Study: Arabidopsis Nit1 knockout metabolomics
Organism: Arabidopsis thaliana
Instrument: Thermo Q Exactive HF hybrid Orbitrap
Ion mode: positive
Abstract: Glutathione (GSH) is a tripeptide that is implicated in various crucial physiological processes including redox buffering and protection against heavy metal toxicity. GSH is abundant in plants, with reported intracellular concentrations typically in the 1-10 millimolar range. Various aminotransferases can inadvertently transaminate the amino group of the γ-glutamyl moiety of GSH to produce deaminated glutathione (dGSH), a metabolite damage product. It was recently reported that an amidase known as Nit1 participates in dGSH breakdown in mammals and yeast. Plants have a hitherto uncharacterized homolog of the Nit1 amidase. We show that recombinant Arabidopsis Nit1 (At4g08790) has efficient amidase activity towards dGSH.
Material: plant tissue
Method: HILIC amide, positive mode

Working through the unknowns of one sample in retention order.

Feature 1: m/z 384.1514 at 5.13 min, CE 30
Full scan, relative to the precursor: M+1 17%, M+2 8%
(55.0546) 17 C4H7+
(58.0655) 10 C3H8N+
(67.0544) 11 C5H7+
(79.0543) 56 C6H7+
(81.0701) 16 C6H9+
(82.0653) 19 C5H8N+
(83.0856) 9 C6H11+
(85.0285) 33 C4H5O2+
(107.0857) 37 C8H11+
(124.1123) 100 C8H14N+
(141.0735) 17 C8H13S+
(156.0843) 10 C8H14NS+
(204.0880) 10 C9H18NS2+
(222.0984) 63 C9H20NOS2+
Best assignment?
Tentatively CSCCCCCCCC(=NO)SC1OC(CO)C(O)C(O)C1O (C15H29NO6S2, [M+H]+).
Possible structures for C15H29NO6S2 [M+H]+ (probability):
- CSCCCCCCCC(=NO)SC1OC(CO)C(O)C(O)C1O 50%
- other 50%

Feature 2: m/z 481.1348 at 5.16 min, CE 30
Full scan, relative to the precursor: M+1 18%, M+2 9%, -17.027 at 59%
(79.0543) 14 C6H7+
(85.0287) 14 C4H5O2+
(107.0858) 15 C8H11+
(117.0575) 6
(124.1123) 50 C8H14N+
(130.0652) 55 C9H8N+
(145.0497) 7 C6H9O4+
(189.0490) 5 C10H9N2S+
(191.0439) 4
(204.0885) 6 C9H18NS2+
(206.0516) 6
(217.7490) 10
(222.0983) 100
(237.0703) 5 C11H13N2O2S+
What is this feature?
Likely 7-methylthioheptyl glucosinolate, CSCCCCCCCC(=NOS(=O)(=O)O)SC1OC(CO)C(O)C(O)C1O or a close isomer (C15H29NO9S3, [M+NH4]+). Class: Organooxygen compounds.
Possible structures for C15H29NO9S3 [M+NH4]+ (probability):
- 7-methylthioheptyl glucosinolate, CSCCCCCCCC(=NOS(=O)(=O)O)SC1OC(CO)C(O)C(O)C1O 49%
- other 51%

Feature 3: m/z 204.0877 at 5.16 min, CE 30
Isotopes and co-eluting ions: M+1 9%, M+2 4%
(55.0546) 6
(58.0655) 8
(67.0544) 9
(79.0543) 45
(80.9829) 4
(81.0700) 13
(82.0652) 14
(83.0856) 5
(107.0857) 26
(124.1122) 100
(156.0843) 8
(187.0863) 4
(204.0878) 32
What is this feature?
Formula candidates: C9H18NS2+ (89% of fragment height). Top candidate: [M+H]+ of C9H17NS2. Assuming C9H18NS2+: peaks explained: 156.0843 C8H14NS+, 124.1122 C8H14N+, 107.0857 C8H11+, 83.0856 C6H11+, 82.0652 C5H8N+, 81.0700 C6H9+, 80.9829 CH5S2+, 79.0543 C6H7+, 67.0544 C5H7+, 58.0655 C3H8N+, 55.0546 C4H7+.
